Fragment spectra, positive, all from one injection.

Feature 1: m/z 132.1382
62.9294 <8.76>
86.0965 <100.00> [C5H12N+ (loss of C2H6O)]
88.0042 <28.49>
89.0020 <11.35>
90.0549 <19.58>
97.0095 <21.06>
98.0072 <12.18>
115.9640 <8.43>
121.9662 <9.28>
132.1383 <46.70> [precursor]
Call: Ion C7H18NO+, likely [M+H]+ of C7H17NO; structure open. Confidence 0.80. It comes off at 5.7 min.
Ranked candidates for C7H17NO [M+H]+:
N-methyl-N-propylpropan-1-amine oxide, CCC[N+](C)([O-])CCC (in silico): 0.12
none of these: 0.88

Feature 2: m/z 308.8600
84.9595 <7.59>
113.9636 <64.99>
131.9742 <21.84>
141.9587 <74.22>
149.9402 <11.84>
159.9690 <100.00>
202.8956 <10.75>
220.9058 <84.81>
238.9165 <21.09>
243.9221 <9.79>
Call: Reads as inorganic or metal-containing ion. Confidence 0.80. It comes off at 6.2 min.

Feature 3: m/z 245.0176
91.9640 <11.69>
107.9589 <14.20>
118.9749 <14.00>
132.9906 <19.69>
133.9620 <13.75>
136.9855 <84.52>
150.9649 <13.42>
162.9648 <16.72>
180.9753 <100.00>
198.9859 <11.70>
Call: Reads as inorganic or metal-containing ion. Confidence 0.80. It comes off at 6.0 min.

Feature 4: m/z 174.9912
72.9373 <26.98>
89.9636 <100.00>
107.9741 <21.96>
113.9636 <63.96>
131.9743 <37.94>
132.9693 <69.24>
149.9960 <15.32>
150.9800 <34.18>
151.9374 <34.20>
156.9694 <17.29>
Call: Reads as inorganic or metal-containing ion. Confidence 0.80. It comes off at 6.7 min.

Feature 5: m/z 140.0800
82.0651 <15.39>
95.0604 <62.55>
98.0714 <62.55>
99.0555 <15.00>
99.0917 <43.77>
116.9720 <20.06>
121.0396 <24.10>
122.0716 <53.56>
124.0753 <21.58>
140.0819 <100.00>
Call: Low-mass fragments fit 98.0714 C4H8N3+, 95.0604 C5H7N2+, 82.0651 C5H8N+. It comes off at 4.4 min.

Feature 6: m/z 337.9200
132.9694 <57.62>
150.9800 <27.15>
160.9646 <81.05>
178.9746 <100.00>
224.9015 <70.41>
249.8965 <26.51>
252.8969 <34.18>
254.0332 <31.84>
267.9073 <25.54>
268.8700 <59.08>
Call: Reads as inorganic or metal-containing ion. Confidence 0.80. It comes off at 6.7 min.

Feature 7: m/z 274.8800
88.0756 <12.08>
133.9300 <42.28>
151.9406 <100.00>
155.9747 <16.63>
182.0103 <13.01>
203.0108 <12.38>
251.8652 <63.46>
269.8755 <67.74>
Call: Reads as inorganic or metal-containing ion. Confidence 0.80. It comes off at 5.9 min.

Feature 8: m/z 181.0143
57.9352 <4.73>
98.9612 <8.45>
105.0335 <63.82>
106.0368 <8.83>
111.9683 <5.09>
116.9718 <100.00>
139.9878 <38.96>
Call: Reads as inorganic or metal-containing ion. Confidence 0.80. It comes off at 6.0 min.

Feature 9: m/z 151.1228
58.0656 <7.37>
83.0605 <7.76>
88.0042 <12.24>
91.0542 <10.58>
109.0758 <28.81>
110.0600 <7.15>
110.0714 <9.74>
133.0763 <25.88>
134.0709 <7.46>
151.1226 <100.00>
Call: Composition C9H15N2+; not identified further. It comes off at 4.8 min.

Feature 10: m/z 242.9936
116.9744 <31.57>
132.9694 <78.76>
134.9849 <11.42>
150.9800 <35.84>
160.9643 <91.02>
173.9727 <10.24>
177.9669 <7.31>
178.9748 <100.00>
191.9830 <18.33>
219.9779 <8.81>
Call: Reads as inorganic or metal-containing ion. Confidence 0.80. It comes off at 6.7 min.

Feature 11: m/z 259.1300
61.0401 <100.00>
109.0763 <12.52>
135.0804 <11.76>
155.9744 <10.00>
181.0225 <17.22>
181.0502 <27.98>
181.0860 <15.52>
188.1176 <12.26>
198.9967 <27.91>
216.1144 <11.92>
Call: Low-mass fragments fit 135.0804 C9H11O+, 109.0763 C6H9N2+. It comes off at 7.5 min.

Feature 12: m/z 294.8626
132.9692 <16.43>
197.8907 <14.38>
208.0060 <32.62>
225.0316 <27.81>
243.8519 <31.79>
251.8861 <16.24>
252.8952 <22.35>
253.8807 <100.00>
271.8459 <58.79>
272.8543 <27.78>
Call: Reads as inorganic or metal-containing ion. Confidence 0.80. It comes off at 6.6 min.

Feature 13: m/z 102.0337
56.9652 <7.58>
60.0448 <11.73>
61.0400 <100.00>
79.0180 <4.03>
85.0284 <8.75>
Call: No annotation. It comes off at 8.3 min.

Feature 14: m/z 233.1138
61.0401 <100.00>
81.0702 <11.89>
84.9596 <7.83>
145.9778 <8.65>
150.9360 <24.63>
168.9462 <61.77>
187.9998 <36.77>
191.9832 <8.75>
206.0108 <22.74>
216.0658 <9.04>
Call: Low-mass fragments fit 81.0702 C6H9+. It comes off at 7.2 min.

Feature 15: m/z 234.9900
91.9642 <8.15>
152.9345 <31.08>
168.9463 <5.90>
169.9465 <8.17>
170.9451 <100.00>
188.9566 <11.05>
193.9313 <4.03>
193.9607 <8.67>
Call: Reads as inorganic or metal-containing ion. Confidence 0.80. It comes off at 6.0 min.

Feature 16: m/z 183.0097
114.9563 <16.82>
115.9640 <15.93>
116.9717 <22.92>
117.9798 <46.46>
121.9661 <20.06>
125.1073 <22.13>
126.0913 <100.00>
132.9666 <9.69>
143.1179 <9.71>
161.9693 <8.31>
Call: Reads as inorganic or metal-containing ion. Confidence 0.80. It comes off at 4.6 min.

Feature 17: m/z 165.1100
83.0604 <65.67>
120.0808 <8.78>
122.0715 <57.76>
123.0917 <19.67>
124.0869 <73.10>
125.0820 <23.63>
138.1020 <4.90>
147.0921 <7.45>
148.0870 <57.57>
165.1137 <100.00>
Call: Possibly a dimer of the ion at 83.0604. Low-mass fragments fit 83.0604 C4H7N2+. It comes off at 4.3 min.

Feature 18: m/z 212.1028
64.8860 <3.01>
127.0528 <3.90>
130.9986 <3.29>
194.0919 <26.83> [C9H12N3O2+ (loss of H2O)]
212.1029 <100.00> [precursor]
Call: Ion C9H14N3O3+, likely [M+H]+ of C9H13N3O3; structure open. Confidence 0.82. It comes off at 4.1 min.

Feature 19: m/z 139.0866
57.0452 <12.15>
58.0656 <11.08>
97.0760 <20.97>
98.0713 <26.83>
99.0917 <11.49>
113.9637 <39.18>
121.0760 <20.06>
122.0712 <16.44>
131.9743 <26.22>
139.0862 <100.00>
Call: Ion C7H11N2O+, likely [M+H]+ of C7H10N2O; structure open. It comes off at 5.8 min.

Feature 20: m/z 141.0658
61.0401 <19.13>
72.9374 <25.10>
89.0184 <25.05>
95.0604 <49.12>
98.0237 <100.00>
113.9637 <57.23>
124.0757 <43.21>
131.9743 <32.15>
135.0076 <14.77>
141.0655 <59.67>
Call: Ion C6H9N2O2+, likely [M+H]+ of C6H8N2O2; structure open. It comes off at 7.2 min.

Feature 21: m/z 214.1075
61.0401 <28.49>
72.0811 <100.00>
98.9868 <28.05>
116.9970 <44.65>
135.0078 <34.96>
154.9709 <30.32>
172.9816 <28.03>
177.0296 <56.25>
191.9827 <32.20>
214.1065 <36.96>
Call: Tentative composition C10H16NO4+. Some main peaks are unassigned, so the spectrum may be mixed. It comes off at 7.9 min.

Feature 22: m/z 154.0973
59.0608 <32.08> [C2H7N2+ (loss of C5H5NO)]
70.0654 <30.71> [C4H8N+ (loss of C3H4N2O)]
95.0603 <44.78> [C5H7N2+ (loss of C2H5NO)]
96.0806 <20.08> [C6H10N+ (loss of CH2N2O)]
109.0760 <42.68> [C6H9N2+ (loss of CH3NO)]
112.0869 <87.40> [C5H10N3+ (loss of C2H2O)]
113.0709 <21.12> [C5H9N2O+ (loss of C2H3N)]
113.1073 <30.32>
136.0867 <63.23> [C7H10N3+ (loss of H2O)]
154.0971 <100.00> [precursor]
Call: Tentatively N-Acetylhistamine, CC(=O)NCCc1c[nH]cn1 or a related isomer (C7H11N3O, [M+H]+). Confidence 0.58. It comes off at 5.8 min.
Ranked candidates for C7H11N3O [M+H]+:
N-Acetylhistamine, CC(=O)NCCc1c[nH]cn1: 0.38
none of these: 0.62

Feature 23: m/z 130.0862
56.0500 <100.00> [C3H6N+ (loss of C3H6O2)]
57.0704 <17.97> [C4H9+ (loss of C2H3NO2)]
70.0654 <33.52> [C4H8N+ (loss of C2H4O2)]
71.0495 <15.36> [C4H7O+ (loss of C2H5NO)]
74.0967 <27.98> [C4H12N+ (loss of C2O2)]
84.0808 <63.23> [C5H10N+ (loss of CH2O2)]
85.0650 <13.81> [C5H9O+ (loss of CH3NO)]
87.0917 <74.12>
112.0757 <68.36> [C6H10NO+ (loss of H2O)]
130.0862 <31.27> [precursor]
Call: Ion C6H12NO2+, likely [M+H]+ of C6H11NO2; structure open. Confidence 0.86. It comes off at 4.6 min.

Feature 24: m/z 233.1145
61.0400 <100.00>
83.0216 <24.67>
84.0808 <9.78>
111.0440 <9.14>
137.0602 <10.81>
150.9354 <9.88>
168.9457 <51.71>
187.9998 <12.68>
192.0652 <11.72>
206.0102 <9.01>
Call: Low-mass fragments fit 137.0602 C8H9O2+, 111.0440 C6H7O2+, 84.0808 C5H10N+. It comes off at 7.9 min.

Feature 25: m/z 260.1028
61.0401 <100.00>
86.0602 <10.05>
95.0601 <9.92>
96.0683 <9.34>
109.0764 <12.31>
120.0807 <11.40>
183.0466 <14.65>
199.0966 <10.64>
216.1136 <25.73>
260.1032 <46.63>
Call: Neutral losses: CO2 to 216.1136. Ranked ion formulas (unconfirmed): C13H14N3O3+ (score 0.77, explains 66%). The first would be C13H13N3O3 as [M+H]+. Under C13H14N3O3+: fragments: 216.1136 C12H14N3O+, 120.0807 C8H10N+, 109.0764 C6H9N2+, 95.0601 C5H7N2+, 86.0602 C4H8NO+. It comes off at 7.2 min.

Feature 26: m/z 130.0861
56.0499 <100.00> [C3H6N+ (loss of C3H6O2)]
70.0654 <29.05> [C4H8N+ (loss of C2H4O2)]
71.0494 <18.01> [C4H7O+ (loss of C2H5NO)]
74.0966 <17.88> [C4H12N+ (loss of C2O2)]
84.0443 <14.51> [C4H6NO+ (loss of C2H6O)]
84.0808 <60.89> [C5H10N+ (loss of CH2O2)]
87.0916 <77.10>
88.0756 <16.56> [C4H10NO+ (loss of C2H2O)]
112.0755 <67.77> [C6H10NO+ (loss of H2O)]
130.0862 <18.33> [precursor]
Call: Ion C6H12NO2+, likely [M+H]+ of C6H11NO2; structure open. Confidence 0.87. It comes off at 5.6 min.

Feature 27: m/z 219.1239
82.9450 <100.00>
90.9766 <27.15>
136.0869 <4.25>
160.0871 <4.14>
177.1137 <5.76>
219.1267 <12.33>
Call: Tentative composition C11H15N4O+. The call may need more than this one scan. Some main peaks are unassigned, so the spectrum may be mixed. It comes off at 5.8 min.

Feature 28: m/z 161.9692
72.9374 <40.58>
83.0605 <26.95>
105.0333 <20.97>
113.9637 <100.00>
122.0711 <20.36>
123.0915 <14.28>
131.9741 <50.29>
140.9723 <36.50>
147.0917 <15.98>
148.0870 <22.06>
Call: No confident match or formula. It comes off at 5.9 min.

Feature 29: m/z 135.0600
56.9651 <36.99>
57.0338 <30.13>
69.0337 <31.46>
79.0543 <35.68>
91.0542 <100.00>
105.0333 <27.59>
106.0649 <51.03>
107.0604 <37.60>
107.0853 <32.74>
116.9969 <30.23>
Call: Low-mass fragments fit 57.0338 C3H5O+. It comes off at 8.3 min.

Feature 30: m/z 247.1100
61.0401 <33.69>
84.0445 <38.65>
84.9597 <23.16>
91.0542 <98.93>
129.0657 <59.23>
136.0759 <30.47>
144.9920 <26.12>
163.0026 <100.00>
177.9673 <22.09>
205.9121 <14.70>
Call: Low-mass fragments fit 129.0657 C5H9N2O2+, 91.0542 C7H7+, 84.0445 C4H6NO+. It comes off at 7.5 min.

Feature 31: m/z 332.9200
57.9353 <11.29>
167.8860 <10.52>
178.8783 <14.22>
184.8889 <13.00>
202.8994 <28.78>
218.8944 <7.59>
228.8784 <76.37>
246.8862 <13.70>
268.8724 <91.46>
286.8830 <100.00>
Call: Reads as inorganic or metal-containing ion. Confidence 0.80. It comes off at 6.0 min.

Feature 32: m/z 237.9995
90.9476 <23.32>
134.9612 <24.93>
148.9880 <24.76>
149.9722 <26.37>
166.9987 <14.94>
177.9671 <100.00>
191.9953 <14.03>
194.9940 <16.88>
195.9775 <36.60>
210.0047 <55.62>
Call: Reads as inorganic or metal-containing ion. Confidence 0.80. It comes off at 7.3 min.

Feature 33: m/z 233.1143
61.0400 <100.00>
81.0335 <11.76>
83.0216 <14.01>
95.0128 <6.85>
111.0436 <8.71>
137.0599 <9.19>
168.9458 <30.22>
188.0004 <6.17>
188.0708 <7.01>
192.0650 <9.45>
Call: Low-mass fragments fit 95.0128 C5H3O2+, 81.0335 C5H5O+. It comes off at 8.3 min.

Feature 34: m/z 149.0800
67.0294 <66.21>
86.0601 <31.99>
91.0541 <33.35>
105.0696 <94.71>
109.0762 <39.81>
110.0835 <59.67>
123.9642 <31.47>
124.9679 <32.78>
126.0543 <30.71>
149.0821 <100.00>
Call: Ion C7H9N4+, likely [M+H]+ of C7H8N4; structure open. It comes off at 4.6 min.

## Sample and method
Mass spectrometer: Q Exactive
Method: C18 RP-UHPLC positive mode, Q Exactive
Run type: blank
Title: SEED Grants - - Urine
Keywords: GNPS, Urine, SEED Grants, Metabolomics
Accession: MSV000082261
